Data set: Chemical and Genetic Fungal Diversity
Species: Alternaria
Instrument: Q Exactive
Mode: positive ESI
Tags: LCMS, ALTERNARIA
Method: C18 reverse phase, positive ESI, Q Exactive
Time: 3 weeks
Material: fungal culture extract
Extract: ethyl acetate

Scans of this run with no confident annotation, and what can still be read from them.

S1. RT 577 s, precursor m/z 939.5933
81.0697 ... 0.8 [C6H9+], 83.0490 ... 1.1 [C5H7O+]
163.1118 ... 0.9 [C11H15O+], 177.0887 ... 0.7 [C9H14NaO2+]
199.1324 ... 2.7 [C11H19O3+], 207.0990 ... 0.6 [C10H16NaO3+]
219.1739 ... 11.8 [C15H23O+], 220.1770 ... 1.2
301.1782 ... 0.8, 311.2935 ... 2.9 [C20H39O2+]
416.1771 ... 0.8, 417.1801 ... 1.2
418.1820 ... 0.7, 473.2420 ... 1.0
474.2456 ... 0.9, 529.3074 ... 0.7 [C36H42NaO2+]
530.3077 ... 0.8, 539.3206 ... 1.4 [C29H47O9+]
631.3956 ... 1.4 [C38H56NaO6+], 661.4055 ... 3.9 [C39H58NaO7+]
662.4109 ... 0.7, 939.5933 ... 100.0 [precursor]
Assignment: [M+Na]+ of C56H84O10; best candidate, uncertain: CC(C)(C)c1cc(CCC(=O)OCC(CO)(COC(=O)CCc2cc(C(C)(C)C)c(O)c(C(C)(C)C)c2)COC(=O)CCc2cc(C(C)(C)C)c(O)c(C(C)(C)C)c2)cc(C(C)(C)C)c1O.
Chance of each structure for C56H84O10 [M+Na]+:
CC(C)(C)c1cc(CCC(=O)OCC(CO)(COC(=O)CCc2cc(C(C)(C)C)c(O)c(C(C)(C)C)c2)COC(=O)CCc2cc(C(C)(C)C)c(O)c(C(C)(C)C)c2)cc(C(C)(C)C)c1O, p=0.57
something else, p=0.43

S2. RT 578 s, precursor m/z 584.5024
62.0602 ... 38.8 [C2H8NO+], 81.0698 ... 6.2 [C6H9+]
95.0854 ... 6.3 [C7H11+], 121.1010 ... 4.1 [C9H13+]
163.0723 ... 8.5, 177.0880 ... 55.0
178.0921 ... 15.2, 207.0986 ... 31.7
208.1019 ... 12.5, 239.1247 ... 5.8
261.2213 ... 4.1 [C18H29O+], 283.1507 ... 4.2
304.2628 ... 11.6 [C20H34NO+], 306.2785 ... 100.0 [C20H36NO+]
307.2835 ... 10.1, 322.2736 ... 4.1 [C20H36NO2+]
324.2888 ... 19.6 [C20H38NO2+], 584.5021 ... 30.2 [precursor]
Assignment: Tentative composition C38H66NO3+.
Chance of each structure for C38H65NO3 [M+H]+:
CCC=CCC=CCC=CCCCCCCCC(=O)OCCNC(=O)CCCCCCCC=CCC=CCCCCC (in silico), p=0.10
CCC=CCC=CCC=CCCCCCCCC(=O)N(CCO)C(=O)CCCCCCCC=CCC=CCCCCC (in silico), p=0.05
something else, p=0.85

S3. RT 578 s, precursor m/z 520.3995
57.0701 ... 22.6 [C4H9+], 71.0855 ... 30.3 [C5H11+]
149.0958 ... 10.8 [C10H13O+], 163.1114 ... 6.5 [C11H15O+]
190.1224 ... 11.6 [C12H16NO+], 191.1064 ... 28.1 [C12H15O2+]
208.1327 ... 5.0 [C12H18NO2+], 209.1172 ... 7.1 [C12H17O3+]
232.1327 ... 18.8 [C14H18NO2+], 250.1434 ... 100.0 [C14H20NO3+]
251.1470 ... 7.2, 278.1381 ... 30.7 [C15H20NO4+]
296.1489 ... 13.0 [C15H22NO5+], 408.2739 ... 11.2 [C23H38NO5+]
520.3990 ... 78.9 [precursor]
Assignment: Tentative composition C31H54NO5+.

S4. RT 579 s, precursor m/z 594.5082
67.0542 ... 22.3 [C5H7+], 69.0699 ... 7.9 [C5H9+]
81.0698 ... 39.2 [C6H9+], 95.0854 ... 100.0 [C7H11+]
109.1010 ... 32.4 [C8H13+], 113.0959 ... 70.4 [C7H13O+]
114.0548 ... 12.6, 121.1010 ... 6.6 [C9H13+]
123.1166 ... 21.5 [C9H15+], 135.1166 ... 7.2 [C10H15+]
137.1323 ... 11.8 [C10H17+], 157.0969 ... 6.9
184.1692 ... 11.4 [C11H22NO+], 194.1173 ... 19.2 [C11H16NO2+]
243.2100 ... 7.0 [C18H27+], 261.2209 ... 7.8 [C18H29O+]
279.2314 ... 61.7 [C18H31O2+], 297.2418 ... 28.4 [C18H33O3+]
315.1926 ... 22.0, 317.2081 ... 13.8
453.3058 ... 9.3, 481.3009 ... 10.5
Assignment: A weak lead: FA 36:4;O3, C36H64O5, [M+NH4]+.

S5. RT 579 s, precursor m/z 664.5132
67.0543 ... 16.0 [C5H7+], 69.0699 ... 11.4 [C5H9+]
71.0855 ... 11.2 [C5H11+], 81.0698 ... 21.8 [C6H9+]
83.0854 ... 9.3 [C6H11+], 93.0698 ... 8.0 [C7H9+]
95.0854 ... 17.4 [C7H11+], 97.1010 ... 8.1 [C7H13+]
99.0803 ... 10.9 [C6H11O+], 107.0855 ... 7.1 [C8H11+]
109.1010 ... 9.8 [C8H13+], 125.0959 ... 6.7 [C8H13O+]
145.0969 ... 13.2, 181.1042 ... 6.8
275.2015 ... 6.4, 293.2114 ... 100.0 [C18H29O3+]
294.2139 ... 10.2, 311.2028 ... 17.3
337.2729 ... 47.8 [C21H37O3+], 367.2470 ... 18.9 [C21H35O5+]
629.4756 ... 27.3 [C39H65O6+], 630.4797 ... 7.2
Assignment: Ion C39H70NO7+, likely [M+NH4]+ of C39H66O7; structure open. A better scan would help confirm this.

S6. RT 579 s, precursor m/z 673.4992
57.0702 ... 3.1 [C4H9+], 67.0543 ... 7.8 [C5H7+]
69.0699 ... 4.2 [C5H9+], 71.0855 ... 2.9 [C5H11+]
81.0698 ... 8.7 [C6H9+], 83.0853 ... 3.1 [C6H11+]
93.0699 ... 4.4 [C7H9+], 95.0853 ... 7.3 [C7H11+]
109.1011 ... 8.0 [C8H13+], 121.1009 ... 3.4 [C9H13+]
123.1166 ... 3.3 [C9H15+], 177.0878 ... 13.9 [C9H14NaO2+]
207.0986 ... 13.7 [C10H16NaO3+], 227.1270 ... 4.2 [C12H19O4+]
283.1509 ... 7.0 [C13H24NaO5+], 319.2262 ... 4.3 [C20H31O3+]
335.2188 ... 21.2 [C18H32NaO4+], 336.2224 ... 2.8
339.2859 ... 3.0 [C19H40NaO3+], 379.2834 ... 17.5 [C23H39O4+]
391.2448 ... 5.3 [C21H36NaO5+], 673.4980 ... 100.0 [precursor]
Assignment: Tentative composition C39H70NaO7+.

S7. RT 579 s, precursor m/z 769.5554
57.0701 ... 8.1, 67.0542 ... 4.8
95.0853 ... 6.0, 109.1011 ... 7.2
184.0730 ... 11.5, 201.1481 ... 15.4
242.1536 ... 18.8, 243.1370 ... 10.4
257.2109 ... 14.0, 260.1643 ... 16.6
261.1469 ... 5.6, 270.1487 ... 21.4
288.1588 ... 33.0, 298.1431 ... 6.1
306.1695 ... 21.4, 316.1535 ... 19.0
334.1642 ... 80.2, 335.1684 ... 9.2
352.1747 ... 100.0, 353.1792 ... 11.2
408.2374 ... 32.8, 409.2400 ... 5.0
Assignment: Low-mass fragments fit 109.1011 C8H13+, 95.0853 C7H11+, 57.0701 C4H9+.

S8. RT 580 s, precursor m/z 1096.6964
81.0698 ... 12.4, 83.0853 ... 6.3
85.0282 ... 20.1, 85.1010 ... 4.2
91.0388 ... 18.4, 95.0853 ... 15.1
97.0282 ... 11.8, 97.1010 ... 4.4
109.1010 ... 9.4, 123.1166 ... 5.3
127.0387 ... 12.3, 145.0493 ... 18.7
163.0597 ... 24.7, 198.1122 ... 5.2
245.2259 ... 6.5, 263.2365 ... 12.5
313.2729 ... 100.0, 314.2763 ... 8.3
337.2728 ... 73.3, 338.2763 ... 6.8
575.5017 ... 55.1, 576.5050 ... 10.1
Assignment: Low-mass fragments fit 163.0597 C6H11O5+, 145.0493 C6H9O4+, 127.0387 C6H7O3+, 123.1166 C9H15+, 109.1010 C8H13+, 97.0282 C5H5O2+, 95.0853 C7H11+, 91.0388 C3H7O3+, 85.0282 C4H5O2+, 83.0853 C6H11+, 81.0698 C6H9+. Often a marker: 163.0597 (hexose oxonium); isomers are possible.

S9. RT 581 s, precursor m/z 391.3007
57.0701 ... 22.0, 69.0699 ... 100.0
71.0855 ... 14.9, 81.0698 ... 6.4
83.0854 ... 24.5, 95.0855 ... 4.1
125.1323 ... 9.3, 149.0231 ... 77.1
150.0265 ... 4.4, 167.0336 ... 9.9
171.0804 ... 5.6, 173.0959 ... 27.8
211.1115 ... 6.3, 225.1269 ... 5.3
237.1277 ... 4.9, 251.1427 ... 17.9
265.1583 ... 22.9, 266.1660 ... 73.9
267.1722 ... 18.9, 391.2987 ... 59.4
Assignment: Low-mass fragments fit 125.1323 C9H17+, 83.0854 C6H11+, 81.0698 C6H9+, 71.0855 C5H11+, 69.0699 C5H9+, 57.0701 C4H9+.

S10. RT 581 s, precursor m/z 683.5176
216.1380 ... 12.5 [C14H18NO+], 218.1536 ... 4.1 [C14H20NO+]
234.1485 ... 11.1 [C14H20NO2+], 244.1329 ... 18.8 [C15H18NO2+]
262.1433 ... 17.0 [C15H20NO3+], 272.1279 ... 6.0 [C16H18NO3+]
280.1539 ... 11.2 [C15H22NO4+], 290.1382 ... 17.9 [C16H20NO4+]
308.1487 ... 100.0 [C16H22NO5+], 309.1520 ... 8.5
326.1595 ... 7.1 [C16H24NO6+], 364.2110 ... 10.5 [C20H30NO5+]
382.2216 ... 6.7 [C20H32NO6+]
Assignment: Tentative composition C38H71N2O8+.

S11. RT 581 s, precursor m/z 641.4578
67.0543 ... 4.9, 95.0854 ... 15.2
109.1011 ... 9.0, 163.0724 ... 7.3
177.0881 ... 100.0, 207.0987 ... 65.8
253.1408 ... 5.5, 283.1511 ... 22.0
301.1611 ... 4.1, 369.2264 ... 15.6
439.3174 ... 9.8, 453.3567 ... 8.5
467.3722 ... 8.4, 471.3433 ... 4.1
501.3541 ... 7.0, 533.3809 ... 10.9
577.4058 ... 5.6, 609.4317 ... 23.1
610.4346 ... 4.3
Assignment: Neutral losses: CH4O to 609.4317. Low-mass fragments fit 109.1011 C8H13+, 95.0854 C7H11+.

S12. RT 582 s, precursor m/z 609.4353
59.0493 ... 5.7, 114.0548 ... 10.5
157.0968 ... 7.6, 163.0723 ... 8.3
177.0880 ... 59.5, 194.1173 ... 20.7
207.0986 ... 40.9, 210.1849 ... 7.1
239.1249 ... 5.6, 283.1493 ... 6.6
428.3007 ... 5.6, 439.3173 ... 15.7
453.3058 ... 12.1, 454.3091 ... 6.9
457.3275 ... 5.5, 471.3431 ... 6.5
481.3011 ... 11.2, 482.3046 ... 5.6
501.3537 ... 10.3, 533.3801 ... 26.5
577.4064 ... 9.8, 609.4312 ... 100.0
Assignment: Low-mass fragments fit 157.0968 C7H13N2O2+, 114.0548 C5H8NO2+, 59.0493 C3H7O+.

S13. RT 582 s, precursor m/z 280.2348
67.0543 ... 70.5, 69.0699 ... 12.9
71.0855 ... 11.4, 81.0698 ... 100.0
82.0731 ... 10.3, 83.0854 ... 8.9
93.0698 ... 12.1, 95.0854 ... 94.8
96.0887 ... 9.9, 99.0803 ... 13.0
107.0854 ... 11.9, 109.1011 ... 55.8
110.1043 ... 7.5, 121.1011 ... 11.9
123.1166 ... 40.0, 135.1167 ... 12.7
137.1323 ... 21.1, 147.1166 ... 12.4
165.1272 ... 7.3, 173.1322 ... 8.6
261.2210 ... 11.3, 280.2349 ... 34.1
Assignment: Ion formula C18H31O2+; adduct and structure open. What was isolated is the M+1 isotope of that ion.

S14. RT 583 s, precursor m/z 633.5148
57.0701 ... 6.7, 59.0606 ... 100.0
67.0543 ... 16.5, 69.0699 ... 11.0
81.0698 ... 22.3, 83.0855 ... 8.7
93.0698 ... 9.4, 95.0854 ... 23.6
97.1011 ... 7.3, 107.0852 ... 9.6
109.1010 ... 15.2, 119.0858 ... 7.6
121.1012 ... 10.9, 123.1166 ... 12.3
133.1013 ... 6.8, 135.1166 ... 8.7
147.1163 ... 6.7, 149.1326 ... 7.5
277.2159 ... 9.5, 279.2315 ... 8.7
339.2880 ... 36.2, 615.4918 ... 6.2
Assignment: Low-mass fragments fit 149.1326 C11H17+, 147.1163 C11H15+, 135.1166 C10H15+, 133.1013 C10H13+, 123.1166 C9H15+, 121.1012 C9H13+, 119.0858 C9H11+, 109.1010 C8H13+, 107.0852 C8H11+, 97.1011 C7H13+, 95.0854 C7H11+, 93.0698 C7H9+, 83.0855 C6H11+, 81.0698 C6H9+, 69.0699 C5H9+, 67.0543 C5H7+, 59.0606 C2H7N2+, 57.0701 C4H9+. Candidate ion formulas, none certain: C33H69N4O7+, score 0.16.

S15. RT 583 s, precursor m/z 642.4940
57.0701 ... 10.4 [C4H9+], 67.0543 ... 28.9 [C5H7+]
71.0855 ... 9.5 [C5H11+], 81.0698 ... 10.0 [C6H9+]
83.0854 ... 7.7 [C6H11+], 85.1011 ... 6.4 [C6H13+]
95.0854 ... 84.5 [C7H11+], 109.1011 ... 53.1 [C8H13+]
119.0854 ... 4.1 [C9H11+], 141.0907 ... 6.0 [C8H13O2+]
155.1063 ... 6.3 [C9H15O2+], 159.1013 ... 16.5 [C8H15O3+]
173.1170 ... 19.4 [C9H17O3+], 177.0880 ... 9.9
207.0985 ... 5.8, 369.2263 ... 100.0 [C20H33O6+]
370.2297 ... 9.5, 453.3565 ... 50.4 [C27H49O5+]
454.3599 ... 6.2, 467.3722 ... 49.9 [C28H51O5+]
468.3755 ... 7.2
Assignment: Ion C36H68NO8+, likely [M+NH4]+ of C36H64O8; structure open.

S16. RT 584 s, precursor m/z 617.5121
55.0545 ... 6.2 [C4H7+], 67.0542 ... 22.3 [C5H7+]
69.0699 ... 14.5 [C5H9+], 81.0698 ... 33.0 [C6H9+]
83.0854 ... 13.6 [C6H11+], 93.0697 ... 12.3 [C7H9+]
95.0854 ... 34.3 [C7H11+], 97.1011 ... 11.2 [C7H13+]
107.0853 ... 10.8 [C8H11+], 109.1010 ... 20.4 [C8H13+]
119.0854 ... 7.7 [C9H11+], 121.1010 ... 14.5 [C9H13+]
123.1166 ... 12.6 [C9H15+], 133.1010 ... 7.6 [C10H13+]
135.1166 ... 12.5 [C10H15+], 137.1324 ... 7.3 [C10H17+]
149.1323 ... 8.0 [C11H17+], 261.2209 ... 9.6 [C18H29O+]
335.2579 ... 7.2 [C21H35O3+], 339.2889 ... 11.2 [C21H39O3+]
599.5020 ... 14.2 [C39H67O4+], 617.5124 ... 100.0 [precursor]
Assignment: Tentative composition C39H69O5+.

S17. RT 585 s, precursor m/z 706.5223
67.0543 ... 46.8 [C5H7+], 69.0698 ... 11.9 [C5H9+]
79.0543 ... 12.8 [C6H7+], 81.0698 ... 32.3 [C6H9+]
93.0698 ... 25.8 [C7H9+], 95.0854 ... 39.1 [C7H11+]
107.0855 ... 21.9 [C8H11+], 109.1011 ... 61.9 [C8H13+]
119.0854 ... 10.9 [C9H11+], 121.1012 ... 12.2 [C9H13+]
135.1167 ... 43.5 [C10H15+], 145.0975 ... 11.4
153.1274 ... 14.3 [C10H17O+], 163.1113 ... 9.2 [C11H15O+]
173.1170 ... 18.6 [C9H17O3+], 181.1222 ... 14.7 [C11H17O2+]
409.2575 ... 100.0 [C23H37O6+], 410.2614 ... 13.6
477.3558 ... 9.5 [C29H49O5+], 491.3725 ... 56.4 [C30H51O5+]
517.3878 ... 66.5 [C32H53O5+], 518.3914 ... 10.4
Assignment: Tentative composition C41H72NO8+.

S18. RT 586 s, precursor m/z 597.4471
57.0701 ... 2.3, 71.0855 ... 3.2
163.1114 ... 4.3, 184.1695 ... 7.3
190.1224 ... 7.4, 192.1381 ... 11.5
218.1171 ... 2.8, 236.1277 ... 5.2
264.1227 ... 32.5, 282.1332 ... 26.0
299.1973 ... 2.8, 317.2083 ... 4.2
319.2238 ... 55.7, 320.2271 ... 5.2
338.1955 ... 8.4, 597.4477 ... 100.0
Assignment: Tentative composition C36H62NaO5+.

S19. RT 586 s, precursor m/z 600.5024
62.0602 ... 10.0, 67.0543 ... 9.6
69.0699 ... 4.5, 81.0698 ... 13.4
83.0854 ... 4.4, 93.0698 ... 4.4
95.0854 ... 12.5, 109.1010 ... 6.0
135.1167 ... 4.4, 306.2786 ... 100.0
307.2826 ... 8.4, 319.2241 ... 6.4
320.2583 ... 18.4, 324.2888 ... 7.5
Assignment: Low-mass fragments fit 109.1010 C8H13+, 95.0854 C7H11+, 81.0698 C6H9+, 67.0543 C5H7+, 62.0602 C2H8NO+.

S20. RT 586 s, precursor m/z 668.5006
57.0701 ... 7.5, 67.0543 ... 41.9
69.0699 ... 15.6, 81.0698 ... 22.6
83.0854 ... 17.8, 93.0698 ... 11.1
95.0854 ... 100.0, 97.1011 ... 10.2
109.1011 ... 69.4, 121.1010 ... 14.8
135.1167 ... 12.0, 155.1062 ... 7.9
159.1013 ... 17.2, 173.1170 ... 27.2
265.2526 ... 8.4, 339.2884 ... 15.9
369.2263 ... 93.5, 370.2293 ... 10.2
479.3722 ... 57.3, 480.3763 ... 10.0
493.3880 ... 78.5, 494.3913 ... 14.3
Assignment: Low-mass fragments fit 173.1170 C9H17O3+, 159.1013 C8H15O3+, 155.1062 C9H15O2+, 135.1167 C10H15+, 121.1010 C9H13+, 109.1011 C8H13+, 97.1011 C7H13+, 95.0854 C7H11+, 93.0698 C7H9+, 83.0854 C6H11+, 81.0698 C6H9+, 69.0699 C5H9+, 67.0543 C5H7+, 57.0701 C4H9+.

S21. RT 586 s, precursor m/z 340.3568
55.0545 ... 0.7 [C4H7+], 57.0336 ... 0.7 [C3H5O+]
57.0702 ... 3.2 [C4H9+], 69.0699 ... 2.0 [C5H9+]
71.0854 ... 1.9 [C5H11+], 74.0599 ... 0.9 [C3H8NO+]
74.0963 ... 0.8 [C4H12N+], 81.0697 ... 1.1 [C6H9+]
83.0854 ... 1.9 [C6H11+], 88.0756 ... 5.7 [C4H10NO+]
95.0854 ... 1.2 [C7H11+], 97.1014 ... 1.3 [C7H13+]
102.0912 ... 3.4 [C5H12NO+], 116.1067 ... 1.3 [C6H14NO+]
121.1008 ... 0.9 [C9H13+], 145.1008 ... 2.0
171.1163 ... 1.6, 182.1174 ... 1.0
196.1328 ... 1.7, 283.1558 ... 0.9
309.1853 ... 1.6, 340.3566 ... 100.0 [precursor]
Assignment: Tentatively Docosanamide, CCCCCCCCCCCCCCCCCCCCCC(N)=O or a related isomer (C22H45NO, [M+H]+).
Chance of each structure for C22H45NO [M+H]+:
Docosanamide, CCCCCCCCCCCCCCCCCCCCCC(N)=O, p=0.39
something else, p=0.61

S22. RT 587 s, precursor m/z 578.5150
57.0701 ... 16.8 [C4H9+], 60.0446 ... 99.6 [C2H6NO+]
67.0542 ... 34.3 [C5H7+], 69.0699 ... 19.3 [C5H9+]
81.0698 ... 52.2 [C6H9+], 83.0854 ... 21.9 [C6H11+]
93.0698 ... 15.0 [C7H9+], 95.0854 ... 55.3 [C7H11+]
97.1012 ... 15.8 [C7H13+], 109.1011 ... 26.7 [C8H13+]
121.1010 ... 16.0 [C9H13+], 123.1166 ... 17.5 [C9H15+]
135.1166 ... 12.8 [C10H15+], 262.2524 ... 45.9 [C18H32N+]
263.2345 ... 12.7, 280.2628 ... 43.3 [C18H34NO+]
298.2734 ... 33.8 [C18H36NO2+], 316.2836 ... 17.0 [C18H38NO3+]
542.4921 ... 13.3 [C36H64NO2+], 560.5025 ... 100.0 [C36H66NO3+]
561.5052 ... 20.4, 578.5126 ... 36.0 [precursor]
Assignment: Ion C36H68NO4+, likely [M+H]+ of C36H67NO4; structure open.
